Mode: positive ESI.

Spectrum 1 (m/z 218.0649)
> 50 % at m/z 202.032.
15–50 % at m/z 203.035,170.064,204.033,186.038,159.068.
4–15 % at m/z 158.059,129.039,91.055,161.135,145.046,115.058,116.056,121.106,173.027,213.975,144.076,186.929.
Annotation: Tentative composition C12H12NOS+. A better scan would help confirm this. Elutes at 232 s.

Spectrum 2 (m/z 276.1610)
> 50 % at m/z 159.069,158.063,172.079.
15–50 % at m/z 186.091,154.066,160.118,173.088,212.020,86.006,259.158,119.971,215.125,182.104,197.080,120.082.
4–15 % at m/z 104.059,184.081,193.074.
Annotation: C16H22NO3+; most likely C16H21NO3 as [M+H]+. No structure assigned. Much of the strong signal is not assigned to this ion. Elutes at 245 s.

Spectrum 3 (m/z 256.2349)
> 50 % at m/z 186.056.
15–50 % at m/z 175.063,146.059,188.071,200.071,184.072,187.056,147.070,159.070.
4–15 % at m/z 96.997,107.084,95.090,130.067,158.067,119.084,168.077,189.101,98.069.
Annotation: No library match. No confident formula. Elutes at 410 s.

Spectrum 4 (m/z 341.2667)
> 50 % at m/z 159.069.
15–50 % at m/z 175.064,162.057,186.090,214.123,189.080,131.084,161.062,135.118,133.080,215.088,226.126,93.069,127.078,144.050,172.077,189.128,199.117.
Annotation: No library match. No confident formula. Fragments with one fitting formula: 135.118 C10H15+, 93.069 C7H9+. Elutes at 472 s.

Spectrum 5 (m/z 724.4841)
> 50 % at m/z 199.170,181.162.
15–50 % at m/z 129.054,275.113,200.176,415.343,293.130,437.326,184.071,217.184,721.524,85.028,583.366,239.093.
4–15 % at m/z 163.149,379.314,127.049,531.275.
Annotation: Tentative composition C36H70NO13+. (p = 0.81). Elutes at 503 s.
Ranked candidates for C36H66O13 [M+NH4]+: CCCCCCOC(=O)CCCCCCCC=CCCCCCCC(C)OC1OC(CO)C(O)C(O)C1OC1OC(CO)C(O)C(O)C1O: 0.18 | CCCCCCCCCC(CC(=O)O)OC(=O)CC(CCCCCCCCC)OC1OC(C)C(O)C(O)C1OC1OC(C)C(O)C(O)C1O: 0.13 | not listed: 0.69
Peaks: 583.366 C28H55O12+ | 415.343 C24H47O5+ | 293.130 C23H17+ | 275.113 C12H19O7+ | 239.093 C15H13NO2+• | 217.184 C15H23N+• | 199.170 C12H23O2+ | 184.071 C9H12O4+• | 129.054 C6H9O3+ | 85.028 C4H5O2+

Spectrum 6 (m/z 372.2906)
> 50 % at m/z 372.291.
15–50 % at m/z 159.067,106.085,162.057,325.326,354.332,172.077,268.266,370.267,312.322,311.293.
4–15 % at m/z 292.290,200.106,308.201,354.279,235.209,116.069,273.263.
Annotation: Tentative composition C24H38NO2+. Much of the strong signal is not assigned to this ion. Elutes at 519 s.

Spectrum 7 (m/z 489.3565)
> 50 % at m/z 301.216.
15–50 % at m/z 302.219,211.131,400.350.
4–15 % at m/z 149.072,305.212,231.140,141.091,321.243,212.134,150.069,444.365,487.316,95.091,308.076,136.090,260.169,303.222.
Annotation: Tentative composition C30H49O5+. Elutes at 563 s.

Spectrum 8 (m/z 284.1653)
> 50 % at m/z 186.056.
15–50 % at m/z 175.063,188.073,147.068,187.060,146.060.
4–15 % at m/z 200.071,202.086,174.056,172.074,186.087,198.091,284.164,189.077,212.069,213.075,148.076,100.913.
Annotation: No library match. Ranked ion formulas (unconfirmed): C18H22NO2+ (score 0.89, explains 63%). The first would be C18H21NO2 as [M+H]+. Under C18H22NO2+: fragments: 212.069 C13H10NO2+, 202.086 C12H12NO2+, 200.071 C12H10NO2+, 198.091 C13H12NO+, 186.056 C11H8NO2+, 172.074 C11H10NO+, 148.076 C9H10NO+, 146.060 C9H8NO+. Elutes at 706 s.

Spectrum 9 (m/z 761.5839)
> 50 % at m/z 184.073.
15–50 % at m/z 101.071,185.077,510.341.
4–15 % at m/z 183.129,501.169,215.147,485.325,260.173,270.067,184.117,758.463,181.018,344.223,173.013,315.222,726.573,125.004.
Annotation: Tentative composition C41H82N2O8P+. Elutes at 731 s.
Peaks: 344.223 C21H30NO3+ | 184.073 C5H15NO4P+ | 101.071 C4H9N2O+

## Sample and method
Source: Pseudomonas aeruginosa
Acquired on: maXis
Treatment: no bicarbonate (control)
Strain: PAO1
Dataset: Bicarbonate and Pseudomonas 3D
Tags: 3D Microbial culture
